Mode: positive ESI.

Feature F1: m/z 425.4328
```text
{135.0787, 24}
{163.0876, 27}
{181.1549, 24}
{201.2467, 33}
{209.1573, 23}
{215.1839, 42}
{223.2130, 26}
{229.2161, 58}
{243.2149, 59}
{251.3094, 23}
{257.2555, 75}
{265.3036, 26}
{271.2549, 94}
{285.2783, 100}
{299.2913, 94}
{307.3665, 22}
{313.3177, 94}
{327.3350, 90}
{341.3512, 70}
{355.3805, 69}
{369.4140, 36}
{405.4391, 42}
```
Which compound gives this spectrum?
The ion is C28H57O2+. Much of the strong signal is not assigned to this ion. RT 63.8 min.

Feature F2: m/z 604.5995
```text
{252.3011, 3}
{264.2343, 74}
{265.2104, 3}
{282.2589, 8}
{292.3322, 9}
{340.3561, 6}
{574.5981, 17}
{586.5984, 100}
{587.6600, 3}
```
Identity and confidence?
The ion is C40H78NO2+. This scan alone may not settle the call. Much of the strong signal is not assigned to this ion. RT 63.8 min.

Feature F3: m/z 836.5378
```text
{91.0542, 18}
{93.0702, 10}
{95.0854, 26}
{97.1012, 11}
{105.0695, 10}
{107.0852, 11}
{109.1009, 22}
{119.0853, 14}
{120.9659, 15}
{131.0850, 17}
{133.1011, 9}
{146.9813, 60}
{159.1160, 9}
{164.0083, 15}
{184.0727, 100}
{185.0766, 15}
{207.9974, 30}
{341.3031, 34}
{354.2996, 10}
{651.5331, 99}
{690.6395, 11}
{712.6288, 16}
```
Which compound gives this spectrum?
Probably PS 40:6, C46H78NO10P, as [M+H]+. RT 64.8 min.

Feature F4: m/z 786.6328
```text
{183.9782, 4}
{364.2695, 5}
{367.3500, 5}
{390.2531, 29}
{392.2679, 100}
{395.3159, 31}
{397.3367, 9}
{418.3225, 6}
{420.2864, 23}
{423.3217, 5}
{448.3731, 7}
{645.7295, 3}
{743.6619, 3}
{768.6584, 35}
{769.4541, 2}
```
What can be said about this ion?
Tentatively the lipid PE O-40:2 (C45H88NO7P, [M+H]+). This scan alone may not settle the call. RT 64.6 min.

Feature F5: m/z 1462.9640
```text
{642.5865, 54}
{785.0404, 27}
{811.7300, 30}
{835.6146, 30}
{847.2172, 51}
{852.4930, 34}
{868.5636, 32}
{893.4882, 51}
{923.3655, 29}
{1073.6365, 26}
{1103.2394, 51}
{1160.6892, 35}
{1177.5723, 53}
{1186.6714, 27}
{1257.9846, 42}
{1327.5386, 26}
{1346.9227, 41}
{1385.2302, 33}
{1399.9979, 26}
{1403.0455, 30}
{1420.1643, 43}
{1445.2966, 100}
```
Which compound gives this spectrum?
Best ion formula, uncertain: C81H142NO17P2+. This scan alone may not settle the call. Much of the strong signal is not assigned to this ion. RT 64.1 min.

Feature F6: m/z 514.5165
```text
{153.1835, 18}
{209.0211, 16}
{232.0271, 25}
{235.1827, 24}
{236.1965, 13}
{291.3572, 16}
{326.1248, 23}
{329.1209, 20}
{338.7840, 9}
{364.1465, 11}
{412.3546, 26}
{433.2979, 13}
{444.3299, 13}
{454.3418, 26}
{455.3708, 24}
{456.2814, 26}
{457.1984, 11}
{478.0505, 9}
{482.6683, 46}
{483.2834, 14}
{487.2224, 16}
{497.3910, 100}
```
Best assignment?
Best ion formula, uncertain: C32H68NO3+. This scan alone may not settle the call. Much of the strong signal is not assigned to this ion. RT 63.8 min.

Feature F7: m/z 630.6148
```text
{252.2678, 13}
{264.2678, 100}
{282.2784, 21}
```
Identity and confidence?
Tentatively the lipid Cer 42:2;O2 (C42H81NO3, [M+H-H2O]+). RT 63.8 min.

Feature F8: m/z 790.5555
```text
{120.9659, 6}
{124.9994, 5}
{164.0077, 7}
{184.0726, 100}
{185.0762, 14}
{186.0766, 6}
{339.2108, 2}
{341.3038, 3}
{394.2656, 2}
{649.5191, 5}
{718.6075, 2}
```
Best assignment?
Tentatively the lipid PS 36:1 (C42H80NO10P, [M+H]+). The call may need more than this one scan. RT 64.7 min.

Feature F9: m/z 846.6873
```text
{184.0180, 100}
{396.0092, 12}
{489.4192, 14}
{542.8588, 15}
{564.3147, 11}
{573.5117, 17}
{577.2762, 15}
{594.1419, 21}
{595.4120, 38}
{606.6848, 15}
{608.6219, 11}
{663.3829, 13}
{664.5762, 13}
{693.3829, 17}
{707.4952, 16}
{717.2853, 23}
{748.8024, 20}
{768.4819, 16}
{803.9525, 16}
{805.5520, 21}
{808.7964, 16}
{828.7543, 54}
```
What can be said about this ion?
Best ion formula, uncertain: C48H97NO8P+. This scan alone may not settle the call. RT 64.6 min.

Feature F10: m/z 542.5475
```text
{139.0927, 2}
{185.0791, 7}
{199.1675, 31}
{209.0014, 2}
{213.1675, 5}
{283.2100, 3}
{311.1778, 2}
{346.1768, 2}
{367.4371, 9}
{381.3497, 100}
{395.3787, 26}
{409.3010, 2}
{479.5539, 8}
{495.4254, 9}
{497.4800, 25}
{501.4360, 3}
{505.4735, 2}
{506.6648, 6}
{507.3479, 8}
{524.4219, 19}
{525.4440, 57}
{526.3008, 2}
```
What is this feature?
Best ion formula, uncertain: C34H72NO3+. This scan alone may not settle the call. Much of the strong signal is not assigned to this ion. RT 63.8 min.

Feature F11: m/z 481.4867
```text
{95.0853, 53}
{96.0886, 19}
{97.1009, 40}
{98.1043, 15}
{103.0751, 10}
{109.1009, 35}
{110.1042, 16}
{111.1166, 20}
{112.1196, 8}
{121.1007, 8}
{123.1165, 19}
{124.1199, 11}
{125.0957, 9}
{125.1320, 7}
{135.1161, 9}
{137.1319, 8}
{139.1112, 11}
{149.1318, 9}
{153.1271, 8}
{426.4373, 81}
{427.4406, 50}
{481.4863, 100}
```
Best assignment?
Fragments with one fitting formula: 123.1165 C9H15+, 111.1166 C8H15+, 109.1009 C8H13+, 97.1009 C7H13+, 95.0853 C7H11+. RT 63.8 min.

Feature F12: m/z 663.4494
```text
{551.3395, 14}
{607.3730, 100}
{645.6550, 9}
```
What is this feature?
The ion is C42H64O4P+. This scan alone may not settle the call. Much of the strong signal is not assigned to this ion. RT 64.0 min.

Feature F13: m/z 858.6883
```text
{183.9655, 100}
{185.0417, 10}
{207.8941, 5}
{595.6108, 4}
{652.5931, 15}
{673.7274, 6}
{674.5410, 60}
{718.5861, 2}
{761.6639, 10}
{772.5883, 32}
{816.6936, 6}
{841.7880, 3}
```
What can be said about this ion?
Best ion formula, uncertain: C49H97NO8P+. This scan alone may not settle the call. RT 63.9 min.

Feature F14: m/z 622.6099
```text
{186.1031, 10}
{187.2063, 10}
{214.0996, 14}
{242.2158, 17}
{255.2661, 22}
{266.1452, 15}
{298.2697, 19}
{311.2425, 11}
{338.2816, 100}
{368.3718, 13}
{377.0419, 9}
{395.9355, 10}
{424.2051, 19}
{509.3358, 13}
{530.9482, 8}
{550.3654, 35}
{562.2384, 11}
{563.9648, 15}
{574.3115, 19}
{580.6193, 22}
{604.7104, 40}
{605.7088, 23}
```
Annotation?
Best ion formula, uncertain: C40H80NO3+. RT 63.8 min.

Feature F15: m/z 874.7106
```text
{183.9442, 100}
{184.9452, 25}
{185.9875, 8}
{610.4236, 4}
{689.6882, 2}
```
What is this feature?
Best ion formula, uncertain: C50H99NO8P+. The selected precursor is its M+2 isotope peak. RT 64.7 min.

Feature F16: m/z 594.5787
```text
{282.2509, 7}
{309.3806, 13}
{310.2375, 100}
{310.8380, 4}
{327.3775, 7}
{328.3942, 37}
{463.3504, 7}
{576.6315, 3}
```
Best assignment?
Best ion formula, uncertain: C38H76NO3+. RT 63.9 min.

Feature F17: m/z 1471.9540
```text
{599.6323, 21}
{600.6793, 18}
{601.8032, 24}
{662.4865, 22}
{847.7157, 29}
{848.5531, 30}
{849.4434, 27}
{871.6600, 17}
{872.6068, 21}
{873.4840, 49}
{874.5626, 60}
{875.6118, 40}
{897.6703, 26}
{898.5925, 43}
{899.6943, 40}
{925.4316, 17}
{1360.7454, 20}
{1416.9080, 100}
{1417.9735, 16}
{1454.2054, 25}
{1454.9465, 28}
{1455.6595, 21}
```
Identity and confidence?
Best ion formula, uncertain: C83H141O17P2+. Another ion of the same compound would help confirm this. Much of the strong signal is not assigned to this ion. RT 64.3 min.

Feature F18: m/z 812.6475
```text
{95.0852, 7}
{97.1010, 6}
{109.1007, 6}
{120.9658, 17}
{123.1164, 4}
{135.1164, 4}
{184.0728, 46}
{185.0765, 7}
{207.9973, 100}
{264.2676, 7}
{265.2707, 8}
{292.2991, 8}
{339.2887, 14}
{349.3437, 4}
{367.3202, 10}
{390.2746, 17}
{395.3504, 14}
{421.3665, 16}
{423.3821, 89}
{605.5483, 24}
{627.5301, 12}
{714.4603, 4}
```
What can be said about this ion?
The ion is C47H91NO7P+. Likely class: Glycerophospholipids. RT 64.4 min.

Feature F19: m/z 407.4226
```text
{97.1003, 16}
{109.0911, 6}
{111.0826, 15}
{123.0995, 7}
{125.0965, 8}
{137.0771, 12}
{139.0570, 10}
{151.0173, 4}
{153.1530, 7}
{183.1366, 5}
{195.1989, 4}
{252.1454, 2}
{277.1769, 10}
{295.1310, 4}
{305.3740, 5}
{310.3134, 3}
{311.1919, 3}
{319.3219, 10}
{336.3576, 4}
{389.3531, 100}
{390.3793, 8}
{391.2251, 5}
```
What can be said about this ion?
The ion is C28H55O+. This scan alone may not settle the call. Much of the strong signal is not assigned to this ion. RT 64.0 min.

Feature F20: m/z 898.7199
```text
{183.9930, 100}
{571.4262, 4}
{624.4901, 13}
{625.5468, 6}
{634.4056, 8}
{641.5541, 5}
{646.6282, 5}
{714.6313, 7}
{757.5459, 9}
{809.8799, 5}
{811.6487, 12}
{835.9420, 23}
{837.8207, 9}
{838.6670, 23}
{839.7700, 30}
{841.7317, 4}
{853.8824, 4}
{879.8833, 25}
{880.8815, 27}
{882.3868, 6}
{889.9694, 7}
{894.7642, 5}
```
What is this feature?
Best ion formula, uncertain: C52H101NO8P+. This scan alone may not settle the call. RT 64.7 min.

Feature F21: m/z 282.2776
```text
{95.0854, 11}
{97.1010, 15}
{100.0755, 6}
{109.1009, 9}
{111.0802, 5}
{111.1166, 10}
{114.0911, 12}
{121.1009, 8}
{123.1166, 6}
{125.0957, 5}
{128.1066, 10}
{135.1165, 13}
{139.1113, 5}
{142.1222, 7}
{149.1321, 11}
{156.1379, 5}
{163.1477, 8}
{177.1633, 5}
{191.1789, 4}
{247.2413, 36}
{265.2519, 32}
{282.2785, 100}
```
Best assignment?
Precursor loses NH3 to 265.2519, H2O + NH3 to 247.2413. Tentatively the lipid FA 18:1 amide (C18H35NO, [M+H]+). RT 64.7 min.

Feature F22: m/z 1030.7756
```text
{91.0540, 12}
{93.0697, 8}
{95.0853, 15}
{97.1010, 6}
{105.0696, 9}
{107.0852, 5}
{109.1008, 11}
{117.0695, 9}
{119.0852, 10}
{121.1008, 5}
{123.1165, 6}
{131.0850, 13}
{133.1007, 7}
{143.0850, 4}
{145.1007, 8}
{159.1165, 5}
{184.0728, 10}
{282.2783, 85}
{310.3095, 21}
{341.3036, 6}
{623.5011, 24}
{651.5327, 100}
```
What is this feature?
Best ion formula, uncertain: C61H109NO9P+. This scan alone may not settle the call. RT 64.4 min.
Chance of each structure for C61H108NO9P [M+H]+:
CCC=CCC=CCC=CCCCCCCCCCC(=O)OCC(COP(=O)(O)OCCNC(=O)CCCCCCCCCCCCCCC)OC(=O)CCCCCCCCCC=CCC=CCC=CCC: 0.06
CCC=CCC=CCC=CCC=CCC=CCC=CCCCCCCCCCCCCCCCCC(=O)OCC(COP(=O)(O)OCCNC(=O)CCCCCCCCCCCCCCC)OC(=O)CCC: 0.03
CCC=CCC=CCC=CCCCCCCCCCC(=O)OC(COC(=O)CCCCCCC=CCC=CCC=CCCCCC)COP(=O)(O)OCCNC(=O)CCCCCCCCCCCCCCC: 0.03
something else: 0.88

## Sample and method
Source: Mus musculus
Acquired on: LTQ Orbitrap Velos
Preparation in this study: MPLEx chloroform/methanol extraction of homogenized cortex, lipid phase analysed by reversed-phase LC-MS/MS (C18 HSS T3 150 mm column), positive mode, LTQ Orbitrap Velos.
Extract: MPLEx chloroform/methanol, lipid phase
Strain: C57BL/6J
Treatment: mock (PBS)
Method: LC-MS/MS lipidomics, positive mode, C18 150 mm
Time: 4 days
Material: brain cortex
Title: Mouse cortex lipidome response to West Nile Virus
Tags: omics, lipidomics, WNV
